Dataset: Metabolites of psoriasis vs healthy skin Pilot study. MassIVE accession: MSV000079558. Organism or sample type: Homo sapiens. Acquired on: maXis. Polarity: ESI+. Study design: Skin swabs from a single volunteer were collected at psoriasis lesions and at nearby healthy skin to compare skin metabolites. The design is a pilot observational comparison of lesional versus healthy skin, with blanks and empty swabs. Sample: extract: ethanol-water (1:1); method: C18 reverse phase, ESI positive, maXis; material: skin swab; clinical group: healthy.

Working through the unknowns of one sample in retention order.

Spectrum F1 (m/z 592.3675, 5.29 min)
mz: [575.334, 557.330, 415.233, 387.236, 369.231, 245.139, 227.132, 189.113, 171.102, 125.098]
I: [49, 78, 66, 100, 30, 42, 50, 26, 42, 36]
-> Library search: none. No confident formula. Losses from the precursor: H2O + NH3 to 557.330. By mass alone: 171.102 C9H15O3+.

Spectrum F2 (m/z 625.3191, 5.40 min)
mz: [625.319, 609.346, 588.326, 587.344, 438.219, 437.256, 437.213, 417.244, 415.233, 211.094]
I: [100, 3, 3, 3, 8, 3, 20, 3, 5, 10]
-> Ion formula C30H50NaO12+; adduct and structure open. Another ion of the same compound would help confirm this.

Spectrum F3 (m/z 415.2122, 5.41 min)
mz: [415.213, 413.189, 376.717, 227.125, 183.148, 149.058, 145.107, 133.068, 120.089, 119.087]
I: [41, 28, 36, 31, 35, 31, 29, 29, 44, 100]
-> Tentative composition C24H31O6+. Some main peaks are unassigned, so the spectrum may be mixed.

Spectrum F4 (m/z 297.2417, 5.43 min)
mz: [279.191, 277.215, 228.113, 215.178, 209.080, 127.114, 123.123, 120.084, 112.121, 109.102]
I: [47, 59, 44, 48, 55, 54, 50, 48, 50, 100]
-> Tentative composition C18H33O3+. This scan alone may not settle the call. Some main peaks are unassigned, so the spectrum may be mixed.

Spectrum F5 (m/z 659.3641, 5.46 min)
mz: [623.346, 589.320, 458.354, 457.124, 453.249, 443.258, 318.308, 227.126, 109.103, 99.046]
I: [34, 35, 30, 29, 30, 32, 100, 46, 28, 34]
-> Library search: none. No confident formula.

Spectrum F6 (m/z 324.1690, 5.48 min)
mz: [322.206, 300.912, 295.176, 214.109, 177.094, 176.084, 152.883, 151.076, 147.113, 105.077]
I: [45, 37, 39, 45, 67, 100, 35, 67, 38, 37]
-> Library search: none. No confident formula. By mass alone: 151.076 C9H11O2+, 147.113 C6H15N2O2+.

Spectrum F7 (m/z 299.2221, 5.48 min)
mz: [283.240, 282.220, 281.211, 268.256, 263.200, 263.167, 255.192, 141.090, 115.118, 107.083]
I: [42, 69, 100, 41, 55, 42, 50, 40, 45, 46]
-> Ion formula C17H31O4+; adduct and structure open. Some main peaks are unassigned, so the spectrum may be mixed.

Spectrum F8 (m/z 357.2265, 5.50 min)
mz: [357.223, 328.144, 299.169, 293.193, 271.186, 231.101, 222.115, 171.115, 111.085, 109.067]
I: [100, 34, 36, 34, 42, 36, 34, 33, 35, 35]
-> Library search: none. No confident formula.

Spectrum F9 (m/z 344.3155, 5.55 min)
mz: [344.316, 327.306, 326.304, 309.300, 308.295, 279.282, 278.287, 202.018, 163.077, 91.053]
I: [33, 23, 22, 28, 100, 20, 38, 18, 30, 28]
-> Tentative composition C20H42NO3+. Some main peaks are unassigned, so the spectrum may be mixed.

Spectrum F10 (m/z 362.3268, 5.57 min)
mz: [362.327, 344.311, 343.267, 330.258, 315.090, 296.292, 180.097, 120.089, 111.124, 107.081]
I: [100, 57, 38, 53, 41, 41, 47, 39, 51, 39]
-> Tentative composition C20H44NO4+. This scan alone may not settle the call. Some main peaks are unassigned, so the spectrum may be mixed.

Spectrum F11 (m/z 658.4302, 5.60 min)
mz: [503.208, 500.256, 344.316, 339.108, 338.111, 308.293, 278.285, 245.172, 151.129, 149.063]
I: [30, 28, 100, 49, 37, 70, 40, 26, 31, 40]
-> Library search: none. No confident formula.

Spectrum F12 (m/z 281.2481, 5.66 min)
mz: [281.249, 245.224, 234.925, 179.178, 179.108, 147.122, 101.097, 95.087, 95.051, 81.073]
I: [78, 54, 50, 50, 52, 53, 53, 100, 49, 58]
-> Tentative composition C18H33O2+. Some main peaks are unassigned, so the spectrum may be mixed.

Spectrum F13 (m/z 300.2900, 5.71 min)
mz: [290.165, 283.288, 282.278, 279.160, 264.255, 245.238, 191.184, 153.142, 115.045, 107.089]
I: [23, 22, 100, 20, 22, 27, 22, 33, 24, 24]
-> Likely formula C18H37NO2 ([M+H]+, ion C18H38NO2+). Some main peaks are unassigned, so the spectrum may be mixed.

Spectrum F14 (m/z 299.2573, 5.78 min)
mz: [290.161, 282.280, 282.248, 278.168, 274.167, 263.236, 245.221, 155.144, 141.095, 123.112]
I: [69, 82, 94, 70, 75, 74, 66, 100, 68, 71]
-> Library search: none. No confident formula. Losses from the precursor: 2 H2O to 263.236.

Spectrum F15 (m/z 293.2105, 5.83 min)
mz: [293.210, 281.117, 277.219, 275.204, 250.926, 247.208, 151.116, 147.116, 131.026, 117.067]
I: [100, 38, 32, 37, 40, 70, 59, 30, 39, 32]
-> Tentative composition C18H29O3+. This scan alone may not settle the call. Some main peaks are unassigned, so the spectrum may be mixed.

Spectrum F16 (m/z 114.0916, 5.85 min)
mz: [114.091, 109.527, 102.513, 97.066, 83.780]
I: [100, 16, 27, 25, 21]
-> Ion formula C6H12NO+; adduct and structure open. This scan alone may not settle the call.

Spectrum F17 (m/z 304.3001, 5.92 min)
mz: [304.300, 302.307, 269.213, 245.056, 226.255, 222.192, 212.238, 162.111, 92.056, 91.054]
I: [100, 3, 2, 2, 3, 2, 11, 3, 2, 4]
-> Ion formula C21H38N+; adduct and structure open.

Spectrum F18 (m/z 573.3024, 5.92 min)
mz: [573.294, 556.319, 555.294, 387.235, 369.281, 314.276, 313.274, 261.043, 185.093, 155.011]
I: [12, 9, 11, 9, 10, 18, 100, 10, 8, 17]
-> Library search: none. No confident formula.

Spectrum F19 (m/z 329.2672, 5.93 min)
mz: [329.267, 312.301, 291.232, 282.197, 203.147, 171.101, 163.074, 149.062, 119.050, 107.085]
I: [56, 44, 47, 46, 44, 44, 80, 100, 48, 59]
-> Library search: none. No confident formula. By mass alone: 107.085 C8H11+.

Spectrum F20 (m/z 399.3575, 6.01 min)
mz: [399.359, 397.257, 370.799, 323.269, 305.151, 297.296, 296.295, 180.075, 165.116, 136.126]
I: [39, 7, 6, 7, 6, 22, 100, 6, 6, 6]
ion: ["C23H47N2O3+ precursor", null, null, null, null, null, "C19H38NO+", null, null, null]
-> Tentative composition C23H47N2O3+. This scan alone may not settle the call. Estimated probability 0.70.
Chance of each structure for C23H46N2O3 [M+H]+: pendecamaine, CCCCCCCCCCCCCCCC(=O)NCCC[N+](C)(C)CC(=O)[O-], p=31%; none of these, p=69%

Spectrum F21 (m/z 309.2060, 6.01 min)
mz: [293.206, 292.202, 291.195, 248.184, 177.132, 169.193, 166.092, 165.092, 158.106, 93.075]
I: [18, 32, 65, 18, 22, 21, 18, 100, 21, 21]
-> Tentative composition C18H29O4+. Some main peaks are unassigned, so the spectrum may be mixed.

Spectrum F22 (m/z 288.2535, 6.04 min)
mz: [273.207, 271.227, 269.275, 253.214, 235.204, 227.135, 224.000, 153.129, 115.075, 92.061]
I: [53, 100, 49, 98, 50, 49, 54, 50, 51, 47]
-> Ion formula C16H34NO3+; adduct and structure open. Some main peaks are unassigned, so the spectrum may be mixed.

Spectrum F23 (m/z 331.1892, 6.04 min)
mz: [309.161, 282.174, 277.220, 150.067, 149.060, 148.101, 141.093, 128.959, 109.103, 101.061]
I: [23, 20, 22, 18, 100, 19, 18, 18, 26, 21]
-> Tentative composition C18H28NaO4+. Another ion of the same compound would help confirm this.

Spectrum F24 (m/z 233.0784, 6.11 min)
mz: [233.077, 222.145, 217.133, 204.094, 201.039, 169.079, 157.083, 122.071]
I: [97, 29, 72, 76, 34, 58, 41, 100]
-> Tentative composition C11H14NaO4+.

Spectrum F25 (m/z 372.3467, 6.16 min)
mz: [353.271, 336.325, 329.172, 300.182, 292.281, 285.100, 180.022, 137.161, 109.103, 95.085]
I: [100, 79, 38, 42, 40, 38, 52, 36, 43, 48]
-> Ion formula C22H46NO3+; adduct and structure open. This scan alone may not settle the call. Some main peaks are unassigned, so the spectrum may be mixed.

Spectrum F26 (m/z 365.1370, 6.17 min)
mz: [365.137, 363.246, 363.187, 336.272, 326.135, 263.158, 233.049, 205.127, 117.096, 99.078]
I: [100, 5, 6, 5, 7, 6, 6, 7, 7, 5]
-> Ion formula C20H22NaO5+; adduct and structure open. Another ion of the same compound would help confirm this.

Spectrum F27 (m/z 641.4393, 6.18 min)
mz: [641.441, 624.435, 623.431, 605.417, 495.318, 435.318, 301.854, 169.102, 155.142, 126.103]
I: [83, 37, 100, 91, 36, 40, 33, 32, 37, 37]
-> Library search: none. No confident formula. Losses from the precursor: 2 H2O to 605.417.

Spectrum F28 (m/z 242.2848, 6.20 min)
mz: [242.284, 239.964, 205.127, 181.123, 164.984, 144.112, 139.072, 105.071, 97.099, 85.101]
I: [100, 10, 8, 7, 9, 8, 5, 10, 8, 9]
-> Ion formula C16H36N+; adduct and structure open.

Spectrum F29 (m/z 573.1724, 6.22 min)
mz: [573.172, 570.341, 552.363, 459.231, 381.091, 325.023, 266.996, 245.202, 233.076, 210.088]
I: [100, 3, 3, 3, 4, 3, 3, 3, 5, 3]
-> Ion formula C30H30NaO10+; adduct and structure open. Another ion of the same compound would help confirm this.

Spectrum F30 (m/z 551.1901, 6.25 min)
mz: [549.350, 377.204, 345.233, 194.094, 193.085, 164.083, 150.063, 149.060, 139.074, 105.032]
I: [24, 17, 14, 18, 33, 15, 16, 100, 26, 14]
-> Tentative composition C30H31O10+. Another ion of the same compound would help confirm this. Some main peaks are unassigned, so the spectrum may be mixed.
